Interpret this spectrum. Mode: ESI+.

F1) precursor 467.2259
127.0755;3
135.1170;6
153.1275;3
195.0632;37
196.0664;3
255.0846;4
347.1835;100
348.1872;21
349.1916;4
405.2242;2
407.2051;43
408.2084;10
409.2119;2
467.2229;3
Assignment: Mass differences fit C2H4O2 to 407.2051. Retention time: 321 s.

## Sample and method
Source given for the study: food metagenome
MS platform: maXis
Material: Cardamom_dried
Extract: ethanol-water (19:1)
Food category: food_source_plant
Setting: solid material, frozen
Method: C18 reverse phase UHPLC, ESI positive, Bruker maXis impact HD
Dataset: GFOP - Food - Beverage - Data set 1
Keywords: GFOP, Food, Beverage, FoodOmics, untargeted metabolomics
